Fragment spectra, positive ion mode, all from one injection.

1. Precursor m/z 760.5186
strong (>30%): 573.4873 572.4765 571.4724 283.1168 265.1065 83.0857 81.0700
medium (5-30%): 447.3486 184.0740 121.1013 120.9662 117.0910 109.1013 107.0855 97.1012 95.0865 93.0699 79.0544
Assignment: By mass alone: 121.1013 C9H13+, 109.1013 C8H13+, 107.0855 C8H11+, 97.1012 C7H13+, 95.0865 C7H11+, 93.0699 C7H9+, 83.0857 C6H11+, 81.0700 C6H9+, 79.0544 C6H7+. It comes off at 363 s.

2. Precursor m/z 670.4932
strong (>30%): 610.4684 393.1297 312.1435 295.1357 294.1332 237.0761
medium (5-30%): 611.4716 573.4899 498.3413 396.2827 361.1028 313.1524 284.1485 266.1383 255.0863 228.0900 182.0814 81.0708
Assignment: By mass alone: 81.0708 C6H9+. It comes off at 363 s.

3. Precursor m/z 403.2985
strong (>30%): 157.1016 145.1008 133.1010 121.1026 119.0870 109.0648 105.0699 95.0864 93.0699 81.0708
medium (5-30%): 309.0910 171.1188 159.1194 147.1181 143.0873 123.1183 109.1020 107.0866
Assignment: By mass alone: 157.1016 C12H13+, 147.1181 C11H15+, 145.1008 C11H13+, 133.1010 C10H13+, 109.1020 C8H13+, 107.0866 C8H11+, 105.0699 C8H9+, 95.0864 C7H11+, 93.0699 C7H9+, 81.0708 C6H9+. It comes off at 363 s.

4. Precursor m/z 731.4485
strong (>30%): 620.4719 619.4704 423.1402 [C17H28O10P+] 403.1140 [C17H24O9P+] 373.1039 313.0816 [C14H18O6P+] 134.9818 101.0710
medium (5-30%): 597.4971 405.1320 [C17H26O9P+] 404.1230 [C17H25O9P+•] 391.1139 121.1027 107.0867 [C8H11+] 95.0854 [C7H11+] 93.0708 [C7H9+] 81.0701 [C6H9+] 79.0553 [C6H7+]
Assignment: Tentative composition C38H68O11P+. (p = 0.58). It comes off at 363 s.

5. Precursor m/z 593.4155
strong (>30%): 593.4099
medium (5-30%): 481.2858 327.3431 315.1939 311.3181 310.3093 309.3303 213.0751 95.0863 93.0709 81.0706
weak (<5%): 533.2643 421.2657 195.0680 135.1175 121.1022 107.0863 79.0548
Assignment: By mass alone: 135.1175 C10H15+, 121.1022 C9H13+, 107.0863 C8H11+, 95.0863 C7H11+, 93.0709 C7H9+, 81.0706 C6H9+, 79.0548 C6H7+. It comes off at 364 s.

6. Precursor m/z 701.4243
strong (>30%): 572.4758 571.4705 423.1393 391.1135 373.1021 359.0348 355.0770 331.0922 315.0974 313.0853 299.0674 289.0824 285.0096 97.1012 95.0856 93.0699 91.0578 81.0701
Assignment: By mass alone: 97.1012 C7H13+, 95.0856 C7H11+, 93.0699 C7H9+, 81.0701 C6H9+. It comes off at 365 s.

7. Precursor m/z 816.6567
strong (>30%): 637.5957 [C44H77O2+] 636.5928 [C40H78NO4+] 280.2629 [C18H34NO+] 262.2526 [C18H32N+]
medium (5-30%): 655.6058 [C44H79O3+] 654.6026 [C40H80NO5+] 638.5985 619.5853 [C44H75O+] 618.5821 [C40H76NO3+] 356.3524 [C22H46NO2+] 298.2734 [C18H36NO2+] 281.2669 263.2563 245.2265 [C18H29+] 133.1012 [C10H13+] 119.0855 [C9H11+] 95.0855 [C7H11+] 81.0700 [C6H9+]
Assignment: Ion C46H90NO10+, likely [M+H]+ of C46H89NO10; structure open. (p = 0.85). It comes off at 365 s.

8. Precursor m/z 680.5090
strong (>30%): 614.4495 [C38H62O6+•] 613.4465 [C38H61O6+] 495.2656 337.2735 [C21H37O3+] 295.1898 [C17H27O4+] 277.1793 [C17H25O3+] 137.0598 [C8H9O2+]
medium (5-30%): 607.3913 551.3273 439.2033 351.2170 [C20H31O5+] 306.1329 [C16H20NO5+] 278.1824 249.1848 [C16H25O2+] 231.1745 [C16H23O+] 111.0442 [C6H7O2+] 95.0856 [C7H11+] 81.0701 [C6H9+]
Assignment: Ion C39H70NO8+, likely [M+NH4]+ of C39H66O8; structure open. (p = 0.73). It comes off at 365 s.

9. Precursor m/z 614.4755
strong (>30%): 291.2311 213.0757 [C10H13O5+] 135.1169 [C10H15+] 121.1012 [C9H13+] 109.1013 [C8H13+] 107.0856 [C8H11+] 95.0855 [C7H11+] 93.0699 [C7H9+] 89.0598 81.0701 [C6H9+]
medium (5-30%): 159.1191 149.1347 147.1170 [C11H15+] 145.1013 [C11H13+] 133.1012 [C10H13+] 119.0855 [C9H11+] 105.0699 [C8H9+] 79.0545 [C6H7+]
Assignment: Tentative composition C36H65NNaO5+. Another ion of the same compound would help confirm this. (p = 0.60). It comes off at 365 s.

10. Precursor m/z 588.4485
strong (>30%): 213.0758 [C10H13O5+]
medium (5-30%): 269.1379 [C14H21O5+] 214.0791 195.0653 [C10H11O4+] 185.0809 [C9H13O4+] 177.0547 [C10H9O3+] 167.0703 [C9H11O3+] 149.0597 [C9H9O2+] 139.0753 [C8H11O2+] 121.0648 [C8H9O+]
weak (<5%): 447.3474 399.2743 287.1479 [C14H23O6+] 275.1996 231.0866 196.0685 169.0863 123.0805 [C8H11O+]
Assignment: Ion C32H62NO8+, likely [M+NH4]+ of C32H58O8; structure open. (p = 0.88). It comes off at 366 s.
Possible structures for C32H58O8 [M+NH4]+ (probability): 0.27 tris(2-ethylhexyl) 2-acetyloxypropane-1,2,3-tricarboxylate, CCCCC(CC)COC(=O)CC(CC(=O)OCC(CC)CCCC)(OC(C)=O)C(=O)OCC(CC)CCCC; 0.73 other

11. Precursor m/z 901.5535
strong (>30%): 606.2427 605.2393 [C35H33N4O6+] 545.2180 [C33H29N4O4+]
medium (5-30%): 624.2532 623.2493 [C35H35N4O7+] 607.2457 592.2638 591.2609 [C35H35N4O5+] 574.2173 573.2135 [C34H29N4O5+] 563.2703 [C36H37NO5+•] 559.2339 [C34H31N4O4+] 546.2212 531.2391 529.2231 518.2285 517.2228 499.2126
Assignment: Ion C55H73N4O7+, likely [M+H]+ of C55H72N4O7; structure open. Likely class: Tetrapyrroles and derivatives. (p = 0.78). It comes off at 366 s.
Possible structures for C55H72N4O7 [M+H]+ (probability): 0.30 C=Cc1c(C)c2cc3nc(c4c5[nH]c(cc6nc(cc1[nH]2)C(C=O)=C6CC)c(C)c5C(=O)C4(O)C(=O)OC)C(CCC(=O)OCC=C(C)CCCC(C)CCCC(C)CCCC(C)C)C3C; 0.70 other

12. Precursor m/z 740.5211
strong (>30%): 337.2732 [C21H37O3+] 306.2784 [C20H36NO+]
medium (5-30%): 338.2758 308.2976 307.2816 306.2451 [C19H32NO2+] 239.0549 117.0922 [C6H13O2+] 95.0855 [C7H11+] 81.0700 [C6H9+]
weak (<5%): 599.5157 [C36H72O4P+] 165.1290 133.1027 109.1022 107.0865 93.0705 83.0863 [C6H11+] 79.0551
Assignment: Ion C41H75NO8P+, likely [M+H]+ of C41H74NO8P; structure open. This scan alone may not settle the call. (p = 0.85). It comes off at 367 s.

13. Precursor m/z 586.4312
strong (>30%): 211.0601 [C10H11O5+]
medium (5-30%): 285.1326 [C14H21O6+] 267.1224 [C14H19O5+] 213.0760 [C10H13O5+] 212.0636 195.0680 193.0495 [C10H9O4+] 183.0650 [C9H11O4+] 165.0547 [C9H9O3+] 149.0597 [C9H9O2+] 145.1032 137.0597 [C8H9O2+] 121.1013 [C9H13+] 121.0648 [C8H9O+] 119.0857 [C9H11+] 109.1012 [C8H13+] 95.0856 [C7H11+] 93.0700 [C7H9+]
Assignment: Ion C32H60NO8+, likely [M+NH4]+ of C32H56O8; structure open. (p = 0.85). It comes off at 368 s.

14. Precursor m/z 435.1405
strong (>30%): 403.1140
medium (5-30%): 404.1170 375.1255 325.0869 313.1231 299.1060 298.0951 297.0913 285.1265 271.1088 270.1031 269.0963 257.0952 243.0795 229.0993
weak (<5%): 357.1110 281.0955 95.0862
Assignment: Precursor loses CH4O to 403.1140. Formula candidates: C23H24NaO7+ (93% of fragment height). If right, neutral C23H24O7, [M+Na]+. If C23H24NaO7+: main product ions: 403.1140 C22H20NaO6+, 375.1255 C23H19O5+, 325.0869 C22H13O3+, 313.1231 C22H17O2+, 297.0913 C21H13O2+, 269.0963 C20H13O+, 95.0862 C7H11+. It comes off at 368 s.

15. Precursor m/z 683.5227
strong (>30%): 308.1485 [C16H22NO5+]
medium (5-30%): 375.1185 364.2123 [C20H30NO5+] 326.1593 [C16H24NO6+] 309.1518 290.1381 [C16H20NO4+] 280.1539 [C15H22NO4+] 272.1278 [C16H18NO3+] 262.1434 [C15H20NO3+] 244.1331 [C15H18NO2+] 234.1488 [C14H20NO2+] 218.1542 [C14H20NO+] 216.1384 [C14H18NO+]
weak (<5%): 382.2220 291.1433 245.1367 217.1255 174.1303
Assignment: Tentative composition C38H71N2O8+. (p = 0.58). It comes off at 368 s.

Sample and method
Source: Zea mays with Bacillus subtilis
Mass spectrometer: Q-Exactive
Preparation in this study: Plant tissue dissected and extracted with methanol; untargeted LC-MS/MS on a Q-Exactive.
Material: corn plant tissue
Extract: methanol
Treatment: Bacillus subtilis inoculation
Data set: Corn-Bacillus Interaction V
